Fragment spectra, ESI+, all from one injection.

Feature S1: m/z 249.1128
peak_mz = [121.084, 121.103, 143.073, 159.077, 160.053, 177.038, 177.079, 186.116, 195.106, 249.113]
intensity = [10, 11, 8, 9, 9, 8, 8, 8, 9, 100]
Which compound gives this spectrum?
The ion is C14H17O4+. This scan alone may not settle the call. Retention time: 2.7 min.

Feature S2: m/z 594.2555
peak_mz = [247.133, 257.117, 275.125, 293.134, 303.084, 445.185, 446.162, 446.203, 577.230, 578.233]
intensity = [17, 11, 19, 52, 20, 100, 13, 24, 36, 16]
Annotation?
Precursor loses NH3 to 577.230. No confident formula. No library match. Retention time: 2.7 min.

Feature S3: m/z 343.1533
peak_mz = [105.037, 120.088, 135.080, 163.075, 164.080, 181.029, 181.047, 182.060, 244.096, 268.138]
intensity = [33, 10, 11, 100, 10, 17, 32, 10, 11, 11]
assignment = ["", "", "C9H11O+", "C10H11O2+ loss of C10H12O3", "", "", "", "", "", ""]
Annotation?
Tentatively Di(propylene glycol) dibenzoate, CC(COCC(C)OC(=O)c1ccccc1)OC(=O)c1ccccc1 (C20H22O5, [M+H]+). Retention time: 2.7 min.
Possible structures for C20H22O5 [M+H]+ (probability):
- Di(propylene glycol) dibenzoate, CC(COCC(C)OC(=O)c1ccccc1)OC(=O)c1ccccc1: 52%
- 2-(2-benzoyloxypropoxy)propyl benzoate, CC(COC(=O)c1ccccc1)OCC(C)OC(=O)c1ccccc1: 6%
- 3-(3-benzoyloxypropoxy)propyl benzoate, O=C(OCCCOCCCOC(=O)c1ccccc1)c1ccccc1: 5%
- not listed: 37%

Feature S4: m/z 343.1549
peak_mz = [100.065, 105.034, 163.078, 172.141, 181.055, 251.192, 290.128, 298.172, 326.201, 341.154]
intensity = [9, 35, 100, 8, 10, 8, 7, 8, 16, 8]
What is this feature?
Best ion formula, uncertain: C20H23O5+. Some main peaks are unassigned, so the spectrum may be mixed. Retention time: 2.8 min.

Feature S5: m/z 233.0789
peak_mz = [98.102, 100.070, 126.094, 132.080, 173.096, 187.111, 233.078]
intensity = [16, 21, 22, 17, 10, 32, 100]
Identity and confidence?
Best ion formula, uncertain: C11H14NaO4+. Another ion of the same compound would help confirm this. Retention time: 2.8 min.

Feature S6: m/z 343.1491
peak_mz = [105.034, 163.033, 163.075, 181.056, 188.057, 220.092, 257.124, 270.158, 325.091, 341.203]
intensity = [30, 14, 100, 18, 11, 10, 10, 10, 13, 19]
assignment = ["C7H5O+", "", "C10H11O2+ loss of C10H12O3", "", "", "", "", "", "", ""]
What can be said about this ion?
Tentatively Di(propylene glycol) dibenzoate, CC(COCC(C)OC(=O)c1ccccc1)OC(=O)c1ccccc1 (C20H22O5, [M+H]+). This scan alone may not settle the call. Retention time: 2.8 min.
Possible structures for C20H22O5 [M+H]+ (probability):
- Di(propylene glycol) dibenzoate, CC(COCC(C)OC(=O)c1ccccc1)OC(=O)c1ccccc1: 50%
- 2-(2-benzoyloxypropoxy)propyl benzoate, CC(COC(=O)c1ccccc1)OCC(C)OC(=O)c1ccccc1: 4%
- not listed: 46%

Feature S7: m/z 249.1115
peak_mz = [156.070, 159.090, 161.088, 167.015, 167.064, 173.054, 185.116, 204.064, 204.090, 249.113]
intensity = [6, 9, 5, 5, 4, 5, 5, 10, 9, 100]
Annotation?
Best ion formula, uncertain: C14H17O4+. This scan alone may not settle the call. Retention time: 2.9 min.

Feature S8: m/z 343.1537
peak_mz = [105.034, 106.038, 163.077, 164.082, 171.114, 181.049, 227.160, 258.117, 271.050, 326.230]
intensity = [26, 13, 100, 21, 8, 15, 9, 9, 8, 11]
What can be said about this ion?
The ion is C20H23O5+. Some main peaks are unassigned, so the spectrum may be mixed. Retention time: 2.9 min.

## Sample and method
Source: Homo sapiens
Mass spectrometer: maXis
Extract: 80% methanol
Treatment: decomposition of donor body outdoors
Method: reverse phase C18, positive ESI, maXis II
Clinical group: deceased
Material: skin swab
Title: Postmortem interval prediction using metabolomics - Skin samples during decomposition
